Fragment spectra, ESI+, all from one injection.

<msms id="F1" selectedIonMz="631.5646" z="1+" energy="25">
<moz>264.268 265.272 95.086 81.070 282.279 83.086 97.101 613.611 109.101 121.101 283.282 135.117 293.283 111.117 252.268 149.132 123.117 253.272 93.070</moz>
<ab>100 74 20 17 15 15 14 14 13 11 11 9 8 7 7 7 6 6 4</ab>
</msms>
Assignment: Ion formula C41H75O4+; adduct and structure open. A better scan would help confirm this. Some main peaks are unassigned, so the spectrum may be mixed. RT 835 s.

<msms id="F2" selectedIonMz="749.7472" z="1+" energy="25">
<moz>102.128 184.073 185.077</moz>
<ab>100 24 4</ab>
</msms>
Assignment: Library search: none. Formula candidates: C48H97N2O3+, score 0.44. Fragments with one fitting formula: 102.128 C6H16N+. RT 841 s.

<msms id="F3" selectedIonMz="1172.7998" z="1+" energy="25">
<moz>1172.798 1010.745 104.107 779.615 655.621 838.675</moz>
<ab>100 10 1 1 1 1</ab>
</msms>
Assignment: [M+Na]+ of C61H115NO18; a weak lead is CCCCCCCCCCCCCCCCCCCCCCCCC=CC(O)C(COC1OC(CO)C(OC2OC(CO)C(OC3OC(CO)C(O)C(O)C3O)C(O)C2O)C(O)C1O)NC(=O)CCCCCCCCCCCCC or something close to it. Another ion of the same compound would help confirm this. RT 838 s.
Assigned peaks: 104.107 C5H14NO+ | 1010.745 C55H105NNaO13+ | 1172.798 C61H115NNaO18+ precursor

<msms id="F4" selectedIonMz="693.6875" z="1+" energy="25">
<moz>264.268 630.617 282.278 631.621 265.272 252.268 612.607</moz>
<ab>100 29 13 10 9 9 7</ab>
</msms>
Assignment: A weak lead: Cer 44:2;O2, C44H85NO3, [M+NH4]+. RT 841 s.
Assigned peaks: 252.268 C17H34N+ | 264.268 C18H34N+ | 612.607 C42H78NO+ (C2H11NO2 lost) | 630.617 C42H80NO2+ (C2H9NO lost)

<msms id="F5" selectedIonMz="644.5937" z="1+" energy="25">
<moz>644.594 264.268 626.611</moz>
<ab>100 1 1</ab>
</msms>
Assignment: Ion formula C40H79NNaO3+; adduct and structure open. Another ion of the same compound would help confirm this. RT 839 s.

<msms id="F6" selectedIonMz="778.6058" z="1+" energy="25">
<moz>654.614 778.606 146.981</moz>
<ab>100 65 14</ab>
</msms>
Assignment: Ion formula probably C44H86NNaO6P+. Another ion of the same compound would help confirm this. RT 835 s.

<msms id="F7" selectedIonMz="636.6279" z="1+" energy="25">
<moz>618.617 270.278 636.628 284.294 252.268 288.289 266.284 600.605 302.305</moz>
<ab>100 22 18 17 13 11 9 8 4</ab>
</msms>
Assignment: A weak lead: Cer 41:1;O2, C41H81NO3, [M+H]+. RT 835 s.
Assigned peaks: 252.268 C17H34N+ | 266.284 C18H36N+ | 270.278 C17H36NO+ | 284.294 C18H38NO+ | 288.289 C17H38NO2+ | 302.305 C18H40NO2+ | 618.617 C41H80NO2+ (H2O lost) | 636.628 C41H82NO3+ precursor

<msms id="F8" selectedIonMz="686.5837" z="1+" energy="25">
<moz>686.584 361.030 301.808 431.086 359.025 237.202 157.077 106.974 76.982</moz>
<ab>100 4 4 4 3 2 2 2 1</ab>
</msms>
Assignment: Ion formula C42H81KNO3+; adduct and structure open. Another ion of the same compound would help confirm this. RT 841 s.

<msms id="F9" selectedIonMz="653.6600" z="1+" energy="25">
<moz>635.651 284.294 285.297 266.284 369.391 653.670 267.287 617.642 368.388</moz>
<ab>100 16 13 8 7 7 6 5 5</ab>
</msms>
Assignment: Ion formula C42H86NO3+; adduct and structure open. What was isolated is the M+1 isotope of that ion. RT 844 s.

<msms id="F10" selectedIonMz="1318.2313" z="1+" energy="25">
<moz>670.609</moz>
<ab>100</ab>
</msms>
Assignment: Ion formula C84H162N2NaO6+; adduct and structure open. Another ion of the same compound would help confirm this. Some main peaks are unassigned, so the spectrum may be mixed. RT 842 s.

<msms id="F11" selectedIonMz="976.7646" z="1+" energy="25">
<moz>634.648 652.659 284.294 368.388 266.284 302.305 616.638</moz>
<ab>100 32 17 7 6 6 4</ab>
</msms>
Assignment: A weak lead: Hex2Cer 42:0;O2, C54H105NO13, [M+H]+. RT 843 s.
Assigned peaks: 266.284 C18H36N+ | 284.294 C18H38NO+ | 302.305 C18H40NO2+ | 368.388 C24H50NO+ | 616.638 C42H82NO+ | 634.648 C42H84NO2+ | 652.659 C42H86NO3+

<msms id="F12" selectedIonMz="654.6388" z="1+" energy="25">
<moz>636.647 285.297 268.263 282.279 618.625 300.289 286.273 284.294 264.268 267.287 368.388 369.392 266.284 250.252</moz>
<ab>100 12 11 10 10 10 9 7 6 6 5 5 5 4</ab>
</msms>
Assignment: Ion formula C41H84NO4+; adduct and structure open. A better scan would help confirm this. RT 844 s.

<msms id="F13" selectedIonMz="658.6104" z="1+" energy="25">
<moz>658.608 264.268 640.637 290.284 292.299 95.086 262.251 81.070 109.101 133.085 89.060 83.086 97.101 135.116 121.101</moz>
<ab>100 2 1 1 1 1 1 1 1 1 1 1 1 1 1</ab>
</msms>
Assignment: Likely the lipid Cer 41:1;O2 (C41H81NO3, [M+Na]+). Another ion of the same compound would help confirm this. RT 837 s.
Assigned peaks: 81.070 C6H9+ | 83.086 C6H11+ | 95.086 C7H11+ | 97.101 C7H13+ | 109.101 C8H13+ | 121.101 C9H13+ | 135.116 C10H15+ | 262.251 C16H33NNa+ | 264.268 C18H34N+ | 290.284 C20H36N+ | 292.299 C20H38N+ | 658.608 C41H81NNaO3+ precursor

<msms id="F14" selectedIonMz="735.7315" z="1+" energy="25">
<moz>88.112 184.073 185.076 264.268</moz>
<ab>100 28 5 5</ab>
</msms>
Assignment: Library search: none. Formula candidates: C47H95N2O3+, score 0.20. Fragments with one fitting formula: 88.112 C5H14N+. RT 841 s.

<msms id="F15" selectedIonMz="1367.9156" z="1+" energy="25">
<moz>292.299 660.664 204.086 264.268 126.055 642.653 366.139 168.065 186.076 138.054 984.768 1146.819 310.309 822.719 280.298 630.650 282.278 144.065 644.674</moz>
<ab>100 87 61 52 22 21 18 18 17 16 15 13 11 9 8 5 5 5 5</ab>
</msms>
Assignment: [M+H]+ of C70H130N2O23; a weak lead is CCCCCCCCCCCCCC=CC(O)C(COC1OC(CO)C(OC2OC(CO)C(OC3OC(CO)C(OC4OC(CO)C(O)C(O)C4O)C(O)C3NC(C)=O)C(O)C2O)C(O)C1O)NC(=O)CCCCCCCCCCCCCCCCCCCCCCCCC or something close to it. Class: Sphingolipids. RT 845 s.
Assigned peaks: 126.055 C6H8NO2+ | 138.054 C7H8NO2+ | 144.065 C6H10NO3+ | 168.065 C8H10NO3+ | 186.076 C8H12NO4+ | 204.086 C8H14NO5+ | 264.268 C18H34N+ | 292.299 C20H38N+ | 366.139 C14H24NO10+

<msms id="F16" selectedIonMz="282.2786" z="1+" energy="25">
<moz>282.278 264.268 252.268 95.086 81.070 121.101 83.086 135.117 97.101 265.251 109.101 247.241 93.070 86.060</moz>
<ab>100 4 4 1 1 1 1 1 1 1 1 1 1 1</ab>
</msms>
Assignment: Likely the lipid SPB 18:1;O2 (C18H37NO2, [M+H-H2O]+). RT 844 s.
Assigned peaks: 81.070 C6H9+ | 83.086 C6H11+ | 86.060 C4H8NO+ | 93.070 C7H9+ | 95.086 C7H11+ | 97.101 C7H13+ | 109.101 C8H13+ | 121.101 C9H13+ | 135.117 C10H15+ | 252.268 C17H34N+ (CH2O lost) | 264.268 C18H34N+ (H2O lost) | 282.278 C18H36NO+ precursor

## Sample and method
Sample origin: Homo sapiens
Instrument: ABI Sciex 6600 TripleTOF
Genotype: circLARP2 knockout
Material: Cultured cells
Strain: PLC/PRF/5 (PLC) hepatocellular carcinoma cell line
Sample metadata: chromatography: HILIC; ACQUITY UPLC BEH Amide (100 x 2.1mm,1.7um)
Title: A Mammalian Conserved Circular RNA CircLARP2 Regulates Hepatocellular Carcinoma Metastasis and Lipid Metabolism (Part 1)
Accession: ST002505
